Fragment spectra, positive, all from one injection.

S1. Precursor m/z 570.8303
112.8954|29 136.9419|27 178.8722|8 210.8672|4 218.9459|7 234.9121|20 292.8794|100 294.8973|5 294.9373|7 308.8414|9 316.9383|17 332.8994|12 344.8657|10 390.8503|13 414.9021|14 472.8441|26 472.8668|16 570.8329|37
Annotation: Likely inorganic or metal-containing ion. A better scan would help confirm this. tR 28 s.

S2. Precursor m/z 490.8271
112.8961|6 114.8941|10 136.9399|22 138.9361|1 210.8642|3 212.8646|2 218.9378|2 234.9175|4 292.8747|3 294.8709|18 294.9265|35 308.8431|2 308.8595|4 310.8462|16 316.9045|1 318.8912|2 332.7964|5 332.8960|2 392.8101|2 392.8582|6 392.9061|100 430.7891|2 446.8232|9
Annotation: Likely inorganic or metal-containing ion. tR 28 s.

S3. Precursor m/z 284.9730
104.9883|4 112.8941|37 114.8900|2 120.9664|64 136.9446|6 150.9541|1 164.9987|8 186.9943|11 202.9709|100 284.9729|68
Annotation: Likely inorganic or metal-containing ion. tR 27 s.

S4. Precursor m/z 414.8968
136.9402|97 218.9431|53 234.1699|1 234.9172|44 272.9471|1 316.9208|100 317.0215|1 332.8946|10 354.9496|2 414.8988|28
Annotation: Likely inorganic or metal-containing ion. tR 28 s.

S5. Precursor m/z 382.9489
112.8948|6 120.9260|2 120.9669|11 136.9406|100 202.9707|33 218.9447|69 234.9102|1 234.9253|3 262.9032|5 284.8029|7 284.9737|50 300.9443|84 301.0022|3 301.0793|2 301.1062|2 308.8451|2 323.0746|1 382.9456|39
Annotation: Likely inorganic or metal-containing ion. tR 27 s.

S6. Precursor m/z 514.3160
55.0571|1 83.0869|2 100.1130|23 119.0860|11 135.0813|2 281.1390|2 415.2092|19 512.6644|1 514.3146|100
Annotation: Small ions: 135.0813 C9H11O+, 119.0860 C9H11+, 100.1130 C6H14N+. Formula candidates: C30H44NO6+ (score 0.25, explains 82%). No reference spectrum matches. tR 34 s.

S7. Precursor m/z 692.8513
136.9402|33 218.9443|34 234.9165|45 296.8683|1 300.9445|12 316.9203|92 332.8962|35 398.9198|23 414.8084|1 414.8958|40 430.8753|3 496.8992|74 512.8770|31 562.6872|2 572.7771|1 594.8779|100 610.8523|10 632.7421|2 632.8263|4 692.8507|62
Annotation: Likely inorganic or metal-containing ion. tR 26 s.

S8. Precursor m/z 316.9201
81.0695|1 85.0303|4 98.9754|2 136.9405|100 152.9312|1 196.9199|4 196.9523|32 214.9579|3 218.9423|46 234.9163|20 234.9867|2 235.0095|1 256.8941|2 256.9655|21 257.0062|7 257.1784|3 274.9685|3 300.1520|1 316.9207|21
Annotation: Probably not a sample metabolite as such: salt cluster ion, C4H9O8PNaK2+. tR 30 s.

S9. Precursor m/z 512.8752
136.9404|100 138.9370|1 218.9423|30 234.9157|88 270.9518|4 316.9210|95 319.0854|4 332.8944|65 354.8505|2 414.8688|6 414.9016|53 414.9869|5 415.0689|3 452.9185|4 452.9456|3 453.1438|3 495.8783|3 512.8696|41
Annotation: Likely inorganic or metal-containing ion. tR 28 s.

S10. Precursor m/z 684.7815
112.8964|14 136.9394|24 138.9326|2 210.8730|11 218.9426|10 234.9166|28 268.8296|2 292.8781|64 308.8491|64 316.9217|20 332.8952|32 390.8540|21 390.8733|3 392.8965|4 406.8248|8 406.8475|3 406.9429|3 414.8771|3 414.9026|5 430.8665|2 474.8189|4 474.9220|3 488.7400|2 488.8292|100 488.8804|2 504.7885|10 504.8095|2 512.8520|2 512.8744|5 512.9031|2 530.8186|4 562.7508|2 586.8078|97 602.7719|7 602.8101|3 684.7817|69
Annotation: Likely inorganic or metal-containing ion. tR 26 s.

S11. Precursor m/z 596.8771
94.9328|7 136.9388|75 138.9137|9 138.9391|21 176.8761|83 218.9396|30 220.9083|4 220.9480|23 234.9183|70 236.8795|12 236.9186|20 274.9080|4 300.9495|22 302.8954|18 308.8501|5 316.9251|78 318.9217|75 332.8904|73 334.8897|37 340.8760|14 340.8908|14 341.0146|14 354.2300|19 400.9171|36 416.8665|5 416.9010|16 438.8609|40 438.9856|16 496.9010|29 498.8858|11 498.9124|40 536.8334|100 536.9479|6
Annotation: Likely inorganic or metal-containing ion. A better scan would help confirm this. tR 28 s.

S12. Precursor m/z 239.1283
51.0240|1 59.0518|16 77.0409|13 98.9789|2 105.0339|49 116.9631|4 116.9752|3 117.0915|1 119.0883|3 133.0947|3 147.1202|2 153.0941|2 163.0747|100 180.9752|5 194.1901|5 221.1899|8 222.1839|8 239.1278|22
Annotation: Ion C13H19O4+, likely [M+H]+ of C13H18O4; structure open. Likely class: Benzene and substituted derivatives. A better scan would help confirm this. tR 35 s.
Chance of each structure for C13H18O4 [M+H]+: 14% 1-(2-hydroxypropoxy)propan-2-yl benzoate, CC(O)COCC(C)OC(=O)c1ccccc1; 4% 1-(1-hydroxypropan-2-yloxy)propan-2-yl benzoate, CC(CO)OCC(C)OC(=O)c1ccccc1; 82% none of these

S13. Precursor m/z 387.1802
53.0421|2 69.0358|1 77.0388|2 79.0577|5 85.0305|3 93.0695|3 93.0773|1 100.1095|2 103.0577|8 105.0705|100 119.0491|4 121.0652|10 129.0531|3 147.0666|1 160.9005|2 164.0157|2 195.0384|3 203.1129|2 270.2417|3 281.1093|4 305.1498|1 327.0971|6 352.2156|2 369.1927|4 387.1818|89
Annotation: [M+H]+ of C22H26O6; best candidate, uncertain: Cc1ccc(C2OC3COC(c4ccc(C)cc4)OC3C(C(O)CO)O2)cc1. A better scan would help confirm this. tR 32 s.
Chance of each structure for C22H26O6 [M+H]+: 56% Cc1ccc(C2OC3COC(c4ccc(C)cc4)OC3C(C(O)CO)O2)cc1; 3% Cc1ccccc1C1OC2COC(c3ccccc3C)OC2C(C(O)CO)O1; 41% none of these

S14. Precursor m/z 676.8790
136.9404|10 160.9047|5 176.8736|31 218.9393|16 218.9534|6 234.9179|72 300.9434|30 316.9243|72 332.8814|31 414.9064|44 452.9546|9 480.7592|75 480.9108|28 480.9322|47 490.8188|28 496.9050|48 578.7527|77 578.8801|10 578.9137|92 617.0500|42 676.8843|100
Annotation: Likely inorganic or metal-containing ion. A better scan would help confirm this. tR 29 s.

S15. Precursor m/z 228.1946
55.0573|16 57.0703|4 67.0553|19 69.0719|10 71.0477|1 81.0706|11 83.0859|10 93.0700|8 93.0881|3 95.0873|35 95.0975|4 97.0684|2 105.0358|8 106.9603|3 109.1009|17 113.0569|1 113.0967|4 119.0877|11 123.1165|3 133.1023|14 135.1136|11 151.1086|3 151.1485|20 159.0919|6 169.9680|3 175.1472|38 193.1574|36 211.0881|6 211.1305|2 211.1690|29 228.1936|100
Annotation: Precursor loses NH3 to 211.1690. Small ions: 151.1485 C11H19+, 109.1009 C8H13+, 81.0706 C6H9+. No formula scored well. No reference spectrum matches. tR 35 s.

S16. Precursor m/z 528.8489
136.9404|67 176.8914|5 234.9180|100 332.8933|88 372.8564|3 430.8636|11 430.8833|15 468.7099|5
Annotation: Likely inorganic or metal-containing ion. tR 28 s.

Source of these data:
Organism: Mus musculus
Treatment: control diet
Method: QTOF positive mode
Material: sciatic nerve
Strain: BKS (C57BLKS/J)
Genotype: wild type
Time: 36 weeks of age
Dataset: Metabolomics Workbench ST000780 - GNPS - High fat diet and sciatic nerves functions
